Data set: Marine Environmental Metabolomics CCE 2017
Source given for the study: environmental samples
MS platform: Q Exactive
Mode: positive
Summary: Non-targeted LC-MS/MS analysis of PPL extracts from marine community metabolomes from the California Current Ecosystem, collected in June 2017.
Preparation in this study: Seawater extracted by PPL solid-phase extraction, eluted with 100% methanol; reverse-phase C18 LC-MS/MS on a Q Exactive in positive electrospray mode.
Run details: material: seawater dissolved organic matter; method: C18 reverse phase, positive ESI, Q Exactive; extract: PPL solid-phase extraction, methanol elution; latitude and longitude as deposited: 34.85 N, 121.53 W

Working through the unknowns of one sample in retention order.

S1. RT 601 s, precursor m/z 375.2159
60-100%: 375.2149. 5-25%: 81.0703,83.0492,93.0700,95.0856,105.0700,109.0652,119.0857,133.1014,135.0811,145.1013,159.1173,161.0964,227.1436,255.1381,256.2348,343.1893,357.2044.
Low-mass fragments fit 159.1173 C12H15+, 135.0811 C9H11O+, 119.0857 C9H11+, 109.0652 C7H9O+, 105.0700 C8H9+, 95.0856 C7H11+, 93.0700 C7H9+, 83.0492 C5H7O+, 81.0703 C6H9+. No confident formula. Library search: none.

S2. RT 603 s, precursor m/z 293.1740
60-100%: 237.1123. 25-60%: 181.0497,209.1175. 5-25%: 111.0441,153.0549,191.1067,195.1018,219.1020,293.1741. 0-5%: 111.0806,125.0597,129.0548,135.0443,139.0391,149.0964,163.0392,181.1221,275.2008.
Low-mass fragments fit 153.0549 C8H9O3+, 111.0441 C6H7O2+. No confident formula. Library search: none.

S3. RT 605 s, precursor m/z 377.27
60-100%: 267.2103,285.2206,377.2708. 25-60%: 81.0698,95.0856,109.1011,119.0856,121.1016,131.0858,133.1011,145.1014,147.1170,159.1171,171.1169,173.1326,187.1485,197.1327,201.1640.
Low-mass fragments fit 173.1326 C13H17+, 171.1169 C13H15+, 159.1171 C12H15+, 147.1170 C11H15+, 131.0858 C10H11+, 121.1016 C9H13+, 119.0856 C9H11+, 109.1011 C8H13+, 95.0856 C7H11+, 81.0698 C6H9+. No confident formula. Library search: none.

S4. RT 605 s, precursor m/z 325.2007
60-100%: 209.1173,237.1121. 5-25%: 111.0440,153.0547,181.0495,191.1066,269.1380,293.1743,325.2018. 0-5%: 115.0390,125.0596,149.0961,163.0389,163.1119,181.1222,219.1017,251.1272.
Low-mass fragments fit 153.0547 C8H9O3+, 111.0440 C6H7O2+. No confident formula. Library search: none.

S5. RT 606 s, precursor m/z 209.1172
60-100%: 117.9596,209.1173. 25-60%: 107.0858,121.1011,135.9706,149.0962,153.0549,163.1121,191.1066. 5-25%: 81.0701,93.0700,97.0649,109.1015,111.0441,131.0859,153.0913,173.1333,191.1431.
Low-mass fragments fit 163.1121 C11H15O+, 153.0913 C9H13O2+, 153.0549 C8H9O3+, 149.0962 C10H13O+, 131.0859 C10H11+, 121.1011 C9H13+, 111.0441 C6H7O2+, 109.1015 C8H13+, 107.0858 C8H11+, 97.0649 C6H9O+, 93.0700 C7H9+, 81.0701 C6H9+. No confident formula. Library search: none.

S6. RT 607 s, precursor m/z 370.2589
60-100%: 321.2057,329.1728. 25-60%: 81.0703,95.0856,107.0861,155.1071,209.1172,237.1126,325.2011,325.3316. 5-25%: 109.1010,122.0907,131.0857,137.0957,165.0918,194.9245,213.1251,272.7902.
Low-mass fragments fit 155.1071 C9H15O2+, 131.0857 C10H11+, 109.1010 C8H13+, 107.0861 C8H11+, 95.0856 C7H11+, 81.0703 C6H9+. No confident formula. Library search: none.

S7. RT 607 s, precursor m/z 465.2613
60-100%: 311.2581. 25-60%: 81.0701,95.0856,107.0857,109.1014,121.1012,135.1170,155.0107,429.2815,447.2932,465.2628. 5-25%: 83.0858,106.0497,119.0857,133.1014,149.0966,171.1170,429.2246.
Low-mass fragments fit 171.1170 C13H15+, 149.0966 C10H13O+, 135.1170 C10H15+, 121.1012 C9H13+, 119.0857 C9H11+, 109.1014 C8H13+, 107.0857 C8H11+, 106.0497 C3H8NO3+, 95.0856 C7H11+, 83.0858 C6H11+, 81.0701 C6H9+. No confident formula. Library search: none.

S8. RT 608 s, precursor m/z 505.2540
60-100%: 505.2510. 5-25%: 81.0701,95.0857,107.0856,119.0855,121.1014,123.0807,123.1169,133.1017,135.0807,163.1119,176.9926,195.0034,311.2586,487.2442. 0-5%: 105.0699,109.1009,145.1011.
Low-mass fragments fit 163.1119 C11H15O+, 135.0807 C9H11O+, 123.1169 C9H15+, 123.0807 C8H11O+, 121.1014 C9H13+, 119.0855 C9H11+, 109.1009 C8H13+, 107.0856 C8H11+, 105.0699 C8H9+, 95.0857 C7H11+, 81.0701 C6H9+. No confident formula. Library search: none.

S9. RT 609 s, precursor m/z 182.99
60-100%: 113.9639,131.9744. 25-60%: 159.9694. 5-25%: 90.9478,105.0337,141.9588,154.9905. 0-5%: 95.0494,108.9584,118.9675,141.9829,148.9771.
Reads as inorganic or metal-containing ion. Estimated probability 0.80.

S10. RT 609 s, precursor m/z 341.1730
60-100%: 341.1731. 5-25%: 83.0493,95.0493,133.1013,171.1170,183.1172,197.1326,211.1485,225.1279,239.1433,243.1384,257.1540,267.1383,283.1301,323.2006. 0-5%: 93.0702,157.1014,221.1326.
Low-mass fragments fit 171.1170 C13H15+, 95.0493 C6H7O+, 93.0702 C7H9+, 83.0493 C5H7O+. No confident formula. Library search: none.

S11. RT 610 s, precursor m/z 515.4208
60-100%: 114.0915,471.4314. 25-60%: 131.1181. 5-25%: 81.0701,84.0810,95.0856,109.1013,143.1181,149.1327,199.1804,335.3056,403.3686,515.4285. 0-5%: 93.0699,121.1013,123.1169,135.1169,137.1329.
Low-mass fragments fit 149.1327 C11H17+, 143.1181 C7H15N2O+, 131.1181 C6H15N2O+, 114.0915 C6H12NO+, 109.1013 C8H13+, 95.0856 C7H11+, 84.0810 C5H10N+, 81.0701 C6H9+. No confident formula. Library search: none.

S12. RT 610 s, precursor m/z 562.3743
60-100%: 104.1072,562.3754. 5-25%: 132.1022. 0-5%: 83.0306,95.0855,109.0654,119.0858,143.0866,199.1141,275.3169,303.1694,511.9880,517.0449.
Low-mass fragments fit 132.1022 C6H14NO2+, 104.1072 C5H14NO+. Often a marker: 104.1072 (choline); isomers are possible. No confident formula. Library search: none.

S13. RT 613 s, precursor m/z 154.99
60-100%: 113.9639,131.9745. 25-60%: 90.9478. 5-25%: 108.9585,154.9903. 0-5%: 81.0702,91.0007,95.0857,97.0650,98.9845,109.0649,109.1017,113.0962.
Likely iron adduct ion: FeC4H7N2O+. Estimated probability 0.92.

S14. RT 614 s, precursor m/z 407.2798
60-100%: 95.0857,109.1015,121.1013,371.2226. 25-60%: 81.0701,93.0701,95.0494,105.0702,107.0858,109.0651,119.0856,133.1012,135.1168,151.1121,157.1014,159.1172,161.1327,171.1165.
Low-mass fragments fit 171.1165 C13H15+, 161.1327 C12H17+, 159.1172 C12H15+, 151.1121 C10H15O+, 135.1168 C10H15+, 121.1013 C9H13+, 119.0856 C9H11+, 109.1015 C8H13+, 109.0651 C7H9O+, 107.0858 C8H11+, 105.0702 C8H9+, 95.0857 C7H11+, 95.0494 C6H7O+, 93.0701 C7H9+, 81.0701 C6H9+. No confident formula. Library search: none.

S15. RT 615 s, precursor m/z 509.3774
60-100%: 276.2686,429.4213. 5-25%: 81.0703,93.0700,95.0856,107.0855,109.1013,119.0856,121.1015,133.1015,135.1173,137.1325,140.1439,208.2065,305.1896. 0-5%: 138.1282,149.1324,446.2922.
Low-mass fragments fit 140.1439 C9H18N+, 137.1325 C10H17+, 135.1173 C10H15+, 121.1015 C9H13+, 119.0856 C9H11+, 109.1013 C8H13+, 107.0855 C8H11+, 95.0856 C7H11+, 93.0700 C7H9+, 81.0703 C6H9+. No confident formula. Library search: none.

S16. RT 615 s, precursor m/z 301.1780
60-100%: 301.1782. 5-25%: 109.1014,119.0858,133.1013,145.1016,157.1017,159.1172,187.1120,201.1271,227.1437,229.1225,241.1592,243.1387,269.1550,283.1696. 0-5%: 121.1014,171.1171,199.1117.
Low-mass fragments fit 159.1172 C12H15+, 121.1014 C9H13+, 119.0858 C9H11+, 109.1014 C8H13+. No confident formula. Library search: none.

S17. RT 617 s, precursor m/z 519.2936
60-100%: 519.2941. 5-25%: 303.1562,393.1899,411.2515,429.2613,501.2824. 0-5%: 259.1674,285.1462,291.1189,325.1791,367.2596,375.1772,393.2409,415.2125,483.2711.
No confident formula. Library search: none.

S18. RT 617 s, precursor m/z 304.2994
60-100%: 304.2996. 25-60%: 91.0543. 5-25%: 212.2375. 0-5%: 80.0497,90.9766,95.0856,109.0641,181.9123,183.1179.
Low-mass fragments fit 91.0543 C7H7+, 80.0497 C5H6N+. Often a marker: 91.0543 (benzyl or tropylium); isomers are possible. No confident formula. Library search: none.

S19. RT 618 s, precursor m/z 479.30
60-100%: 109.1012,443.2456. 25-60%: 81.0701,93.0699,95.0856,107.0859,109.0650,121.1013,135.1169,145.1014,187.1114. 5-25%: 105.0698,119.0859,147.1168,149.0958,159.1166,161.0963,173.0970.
Low-mass fragments fit 159.1166 C12H15+, 149.0958 C10H13O+, 147.1168 C11H15+, 135.1169 C10H15+, 121.1013 C9H13+, 119.0859 C9H11+, 109.1012 C8H13+, 109.0650 C7H9O+, 107.0859 C8H11+, 105.0698 C8H9+, 95.0856 C7H11+, 93.0699 C7H9+, 81.0701 C6H9+. No confident formula. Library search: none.

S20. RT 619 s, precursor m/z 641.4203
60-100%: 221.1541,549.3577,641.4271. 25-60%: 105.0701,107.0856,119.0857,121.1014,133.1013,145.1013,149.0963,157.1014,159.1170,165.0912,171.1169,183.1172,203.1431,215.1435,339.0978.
Low-mass fragments fit 171.1169 C13H15+, 165.0912 C10H13O2+, 159.1170 C12H15+, 149.0963 C10H13O+, 121.1014 C9H13+, 119.0857 C9H11+, 107.0856 C8H11+, 105.0701 C8H9+. No confident formula. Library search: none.

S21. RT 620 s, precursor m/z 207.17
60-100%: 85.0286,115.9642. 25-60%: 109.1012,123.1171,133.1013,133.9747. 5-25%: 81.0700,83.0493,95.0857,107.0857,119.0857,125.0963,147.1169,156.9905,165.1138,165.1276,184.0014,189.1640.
No confident formula. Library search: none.

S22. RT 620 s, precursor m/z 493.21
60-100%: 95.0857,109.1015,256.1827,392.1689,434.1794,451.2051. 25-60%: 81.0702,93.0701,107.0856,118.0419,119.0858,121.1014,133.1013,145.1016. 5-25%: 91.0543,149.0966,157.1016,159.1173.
Low-mass fragments fit 159.1173 C12H15+, 149.0966 C10H13O+, 121.1014 C9H13+, 119.0858 C9H11+, 109.1015 C8H13+, 107.0856 C8H11+, 95.0857 C7H11+, 93.0701 C7H9+, 91.0543 C7H7+, 81.0702 C6H9+. Often a marker: 91.0543 (benzyl or tropylium); isomers are possible. No confident formula. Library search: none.

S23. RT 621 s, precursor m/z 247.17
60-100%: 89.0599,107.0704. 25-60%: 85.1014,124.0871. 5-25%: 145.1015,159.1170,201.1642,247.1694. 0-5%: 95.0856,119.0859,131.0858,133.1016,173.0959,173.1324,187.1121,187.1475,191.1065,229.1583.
Low-mass fragments fit 159.1170 C12H15+, 89.0599 C4H9O2+, 85.1014 C6H13+. Often a marker: 89.0599 (polyethylene glycol unit); isomers are possible. No confident formula. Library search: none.

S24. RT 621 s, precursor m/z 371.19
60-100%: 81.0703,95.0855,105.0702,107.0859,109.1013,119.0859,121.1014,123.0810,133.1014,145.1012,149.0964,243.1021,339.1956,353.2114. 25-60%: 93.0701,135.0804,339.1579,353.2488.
Low-mass fragments fit 149.0964 C10H13O+, 135.0804 C9H11O+, 123.0810 C8H11O+, 121.1014 C9H13+, 119.0859 C9H11+, 109.1013 C8H13+, 107.0859 C8H11+, 105.0702 C8H9+, 95.0855 C7H11+, 93.0701 C7H9+, 81.0703 C6H9+. No confident formula. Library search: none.

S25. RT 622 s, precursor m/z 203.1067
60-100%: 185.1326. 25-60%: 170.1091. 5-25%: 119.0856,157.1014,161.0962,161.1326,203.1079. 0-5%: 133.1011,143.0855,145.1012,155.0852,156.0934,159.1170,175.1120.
Low-mass fragments fit 119.0856 C9H11+. No confident formula. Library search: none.
